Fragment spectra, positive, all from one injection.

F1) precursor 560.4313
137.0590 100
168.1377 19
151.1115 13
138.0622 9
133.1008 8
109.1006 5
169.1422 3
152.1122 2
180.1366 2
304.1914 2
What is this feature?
Low-mass fragments fit 168.1377 C10H18NO+, 151.1115 C10H15O+, 133.1008 C10H13+. RT 9.8 min.

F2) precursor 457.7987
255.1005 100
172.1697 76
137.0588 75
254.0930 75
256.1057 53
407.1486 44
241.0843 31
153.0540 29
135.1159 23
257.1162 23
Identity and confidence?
Low-mass fragments fit 172.1697 C10H22NO+, 153.0540 C8H9O3+, 135.1159 C10H15+. RT 9.0 min.

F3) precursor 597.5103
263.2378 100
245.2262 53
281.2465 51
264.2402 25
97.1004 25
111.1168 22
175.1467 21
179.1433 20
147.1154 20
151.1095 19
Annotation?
The ion is C36H69O6+. Class: Fatty Acyls. RT 7.3 min.

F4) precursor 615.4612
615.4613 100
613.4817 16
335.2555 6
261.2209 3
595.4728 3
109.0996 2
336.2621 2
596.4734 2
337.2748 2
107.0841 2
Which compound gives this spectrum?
Best ion formula, uncertain: C38H63O6+. RT 9.6 min.

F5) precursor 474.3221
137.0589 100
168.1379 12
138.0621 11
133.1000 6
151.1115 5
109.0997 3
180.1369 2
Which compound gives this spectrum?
Low-mass fragments fit 168.1379 C10H18NO+, 133.1000 C10H13+. RT 7.8 min.

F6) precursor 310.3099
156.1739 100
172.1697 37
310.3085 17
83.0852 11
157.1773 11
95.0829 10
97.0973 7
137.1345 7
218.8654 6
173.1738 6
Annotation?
Best ion formula, uncertain: C20H40NO+. RT 8.7 min.

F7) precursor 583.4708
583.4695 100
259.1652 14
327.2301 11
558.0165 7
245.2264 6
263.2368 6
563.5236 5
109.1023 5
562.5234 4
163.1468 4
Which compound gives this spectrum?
Low-mass fragments fit 163.1468 C12H19+. RT 10.7 min.

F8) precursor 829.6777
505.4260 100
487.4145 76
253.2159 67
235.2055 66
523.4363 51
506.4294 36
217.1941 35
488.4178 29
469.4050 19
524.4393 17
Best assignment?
No annotation. RT 8.7 min.

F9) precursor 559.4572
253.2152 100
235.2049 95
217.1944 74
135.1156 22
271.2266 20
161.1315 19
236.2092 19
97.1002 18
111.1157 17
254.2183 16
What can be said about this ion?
Main product ions: 253.2152 C16H29O2+, 235.2049 C16H27O+. Best ion formula, uncertain: C32H63O7+. RT 7.2 min.
Candidates for C32H62O7 [M+H]+, with the chance of each: O=C(O)CCCCCCCCC(O)CCCCCCOC(=O)CCCCCCCCC(O)CCCCCCO: 7%; O=C(O)CCCCCCCCC(CCCCCCO)OC(=O)CCCCCCCCC(O)CCCCCCO: 6%; not listed: 87%

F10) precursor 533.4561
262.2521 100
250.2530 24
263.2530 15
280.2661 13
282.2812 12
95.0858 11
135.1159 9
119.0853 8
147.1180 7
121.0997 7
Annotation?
Best ion formula, uncertain: C34H61O4+. This ion alone may not settle the call. Much of the strong signal is not assigned to this ion. RT 10.0 min.

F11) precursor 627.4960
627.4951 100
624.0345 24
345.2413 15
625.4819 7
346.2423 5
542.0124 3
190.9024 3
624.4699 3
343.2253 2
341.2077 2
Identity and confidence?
The ion is C38H68NaO5+. This ion alone may not settle the call. RT 10.4 min.

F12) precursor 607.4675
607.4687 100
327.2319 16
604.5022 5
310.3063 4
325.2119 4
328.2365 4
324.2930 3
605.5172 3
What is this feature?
Fragment formulas: 327.2319 C22H31O2+, 325.2119 C20H30NaO2+. Likely formula C38H64O4 ([M+Na]+, ion C38H64NaO4+). RT 11.2 min.
Candidates for C38H64O4 [M+Na]+, with the chance of each: CCCCCC=CCC=CCC=CCC=CCCCC(=O)OC(CC=CCCCCCCCC(=O)O)CCCCCC: 23%; CCC=CCC=CCC=CCC=CCC=CCCCC(=O)OC(CCCCCCCCC)CCCCCCCC(=O)O: 8%; CCC=CCC=CCC=CCC=CCC=CCCCC(=O)OC(CCCCCCCC)CCCCCCCCC(=O)O: 5%; CCC=CCC=CCC=CCC=CCC=CCCCC(=O)OC(CCCCCCC)CCCCCCCCCC(=O)O: 4%; CCCCCC=CCC=CCC=CCC=CCCCC(=O)OC(C=CCCCCCCCC)CCCCCCC(=O)O (in silico): 3%; not listed: 57%

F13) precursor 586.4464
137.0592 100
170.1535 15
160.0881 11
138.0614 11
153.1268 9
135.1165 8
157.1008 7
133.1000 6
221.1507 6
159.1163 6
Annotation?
Best ion formula, uncertain: C36H60NO5+. RT 9.7 min.

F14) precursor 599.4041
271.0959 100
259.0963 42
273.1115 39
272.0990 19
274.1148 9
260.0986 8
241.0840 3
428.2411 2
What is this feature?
Candidate ion formulas, none certain: C35H55N2O6+ 0.30. RT 7.8 min.

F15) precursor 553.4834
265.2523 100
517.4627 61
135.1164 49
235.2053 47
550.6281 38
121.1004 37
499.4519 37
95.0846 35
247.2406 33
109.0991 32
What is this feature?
Likely formula C34H64O5 ([M+H]+, ion C34H65O5+). Class: Fatty Acyls. RT 10.3 min.
Candidates for C34H64O5 [M+H]+, with the chance of each: CCCCCCCCC=CCCCCCCCC(=O)OCCCCCCC(O)CCCCCCCCC(=O)O (in silico): 6%; CCCCCCCCC=CCCCCCCCC(=O)OCCCCCCCC(O)CCCCCCCC(=O)O (in silico): 5%; not listed: 89%

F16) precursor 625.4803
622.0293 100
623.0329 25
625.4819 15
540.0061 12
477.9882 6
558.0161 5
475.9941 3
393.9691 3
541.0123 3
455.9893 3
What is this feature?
Best ion formula, uncertain: C38H66NaO5+. This ion alone may not settle the call. Much of the strong signal is not assigned to this ion. RT 10.0 min.

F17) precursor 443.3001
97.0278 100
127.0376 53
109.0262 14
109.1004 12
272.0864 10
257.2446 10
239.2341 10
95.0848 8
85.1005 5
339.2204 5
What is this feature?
Low-mass fragments fit 109.1004 C8H13+, 95.0848 C7H11+, 85.1005 C6H13+. RT 8.5 min.

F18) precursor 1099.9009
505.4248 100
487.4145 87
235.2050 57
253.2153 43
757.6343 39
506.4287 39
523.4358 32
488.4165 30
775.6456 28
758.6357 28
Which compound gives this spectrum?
Not annotated. RT 9.8 min.

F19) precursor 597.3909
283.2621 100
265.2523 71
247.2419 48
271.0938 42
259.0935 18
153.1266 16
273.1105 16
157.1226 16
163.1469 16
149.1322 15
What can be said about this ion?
Likely formula C35H52N2O6 ([M+H]+, ion C35H53N2O6+). A better scan would help confirm this. RT 7.7 min.
Candidates for C35H52N2O6 [M+H]+, with the chance of each: COc1cc(CNC(=O)CCCCC=CC(C)C)cc(-c2cc(CNC(=O)CCCCCC(C)C)cc(OC)c2O)c1O (in silico): 18%; not listed: 82%

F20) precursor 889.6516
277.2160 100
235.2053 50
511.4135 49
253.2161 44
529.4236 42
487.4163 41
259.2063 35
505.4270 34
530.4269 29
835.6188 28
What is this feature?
Precursor loses 3 H2O to 835.6188. RT 9.0 min.

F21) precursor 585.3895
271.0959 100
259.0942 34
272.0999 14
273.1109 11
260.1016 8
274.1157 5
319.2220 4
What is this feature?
Peaks explained: 319.2220 C15H31N2O5+, 273.1109 C16H17O4+, 271.0959 C16H15O4+, 259.0942 C15H15O4+. Best ion formula, uncertain: C34H53N2O6+. RT 7.6 min.
Candidates for C34H52N2O6 [M+H]+, with the chance of each: CCCCCCCCC(=O)NCc1cc(OC)c(O)c(-c2cc(CNC(=O)CCCCCCCC)cc(OC)c2O)c1: 22%; not listed: 78%

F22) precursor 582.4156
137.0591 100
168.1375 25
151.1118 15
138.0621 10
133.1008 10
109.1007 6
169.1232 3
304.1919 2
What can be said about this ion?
Best ion formula, uncertain: C36H56NO5+. RT 9.2 min.

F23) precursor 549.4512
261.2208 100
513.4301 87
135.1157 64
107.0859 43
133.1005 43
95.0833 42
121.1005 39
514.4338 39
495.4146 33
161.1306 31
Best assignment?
Best ion formula, uncertain: C34H61O5+. RT 9.6 min.

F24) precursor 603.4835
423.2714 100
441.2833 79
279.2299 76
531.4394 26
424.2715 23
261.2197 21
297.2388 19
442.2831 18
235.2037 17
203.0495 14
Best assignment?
Best ion formula, uncertain: C34H67O8+. A better scan would help confirm this. RT 7.1 min.

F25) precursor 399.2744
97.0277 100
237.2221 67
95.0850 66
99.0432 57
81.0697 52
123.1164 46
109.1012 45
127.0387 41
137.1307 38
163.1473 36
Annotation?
Best ion formula, uncertain: C22H39O6+. RT 7.7 min.

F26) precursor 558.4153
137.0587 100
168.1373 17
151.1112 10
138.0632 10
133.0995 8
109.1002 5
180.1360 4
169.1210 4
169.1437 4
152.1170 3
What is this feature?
Assigned ions: 168.1373 C10H18NO+, 151.1112 C10H15O+, 137.0587 C8H9O2+. Best ion formula, uncertain: C34H56NO5+. RT 9.4 min.

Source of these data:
Source given for the study: food metagenome
Acquired on: maXis
Method: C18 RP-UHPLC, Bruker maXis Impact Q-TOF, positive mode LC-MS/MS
Material: food and beverage
Extract: ethanol
Project: Global Foodomics dataset 3500
Repository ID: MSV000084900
